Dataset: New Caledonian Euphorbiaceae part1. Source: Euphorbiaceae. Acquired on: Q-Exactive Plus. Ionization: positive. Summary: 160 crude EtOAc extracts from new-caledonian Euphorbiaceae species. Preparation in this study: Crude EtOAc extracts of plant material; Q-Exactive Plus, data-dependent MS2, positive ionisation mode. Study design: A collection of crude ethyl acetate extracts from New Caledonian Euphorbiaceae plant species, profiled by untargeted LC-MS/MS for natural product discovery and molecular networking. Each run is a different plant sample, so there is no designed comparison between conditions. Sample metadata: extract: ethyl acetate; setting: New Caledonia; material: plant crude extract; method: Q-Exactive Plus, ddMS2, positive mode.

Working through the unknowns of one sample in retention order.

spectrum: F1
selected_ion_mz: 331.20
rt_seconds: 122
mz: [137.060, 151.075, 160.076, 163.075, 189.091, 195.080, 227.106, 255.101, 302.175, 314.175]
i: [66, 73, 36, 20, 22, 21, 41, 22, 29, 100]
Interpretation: Unknown.

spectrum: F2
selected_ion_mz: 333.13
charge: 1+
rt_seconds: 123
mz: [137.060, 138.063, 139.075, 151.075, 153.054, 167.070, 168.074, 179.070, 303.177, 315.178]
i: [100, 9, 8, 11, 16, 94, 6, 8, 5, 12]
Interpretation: Possibly a dimer of the ion at 167.070. By mass alone: 153.054 C8H9O3+.

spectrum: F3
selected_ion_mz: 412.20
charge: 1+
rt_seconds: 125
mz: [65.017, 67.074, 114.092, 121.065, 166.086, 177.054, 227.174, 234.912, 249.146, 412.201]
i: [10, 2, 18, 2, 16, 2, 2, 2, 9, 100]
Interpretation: By mass alone: 121.065 C8H9O+, 114.092 C6H12NO+.

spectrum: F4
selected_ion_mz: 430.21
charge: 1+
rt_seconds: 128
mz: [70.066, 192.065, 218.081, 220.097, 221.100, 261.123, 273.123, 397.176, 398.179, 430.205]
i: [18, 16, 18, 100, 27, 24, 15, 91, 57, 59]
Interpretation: By mass alone: 70.066 C4H8N+.

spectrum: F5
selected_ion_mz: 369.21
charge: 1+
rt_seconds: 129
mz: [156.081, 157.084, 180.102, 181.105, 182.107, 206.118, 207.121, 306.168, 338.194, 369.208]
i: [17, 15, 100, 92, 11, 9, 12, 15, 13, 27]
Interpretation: By mass alone: 156.081 C11H10N+.

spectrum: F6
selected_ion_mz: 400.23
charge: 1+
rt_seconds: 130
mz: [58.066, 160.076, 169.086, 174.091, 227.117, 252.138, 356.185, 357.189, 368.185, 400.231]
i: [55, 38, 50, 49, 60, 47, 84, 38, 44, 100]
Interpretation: Best ion formula, uncertain: C23H31N2O4+. The selected precursor is its M+1 isotope peak. Estimated probability 0.69.

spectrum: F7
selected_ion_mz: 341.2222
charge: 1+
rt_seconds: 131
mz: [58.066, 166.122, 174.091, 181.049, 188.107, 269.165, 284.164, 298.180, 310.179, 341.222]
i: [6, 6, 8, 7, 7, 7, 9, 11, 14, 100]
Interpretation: By mass alone: 58.066 C3H8N+.

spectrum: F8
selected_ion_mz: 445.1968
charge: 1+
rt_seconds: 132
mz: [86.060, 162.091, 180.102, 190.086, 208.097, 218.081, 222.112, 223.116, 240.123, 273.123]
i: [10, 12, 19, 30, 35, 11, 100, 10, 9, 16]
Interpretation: By mass alone: 86.060 C4H8NO+.
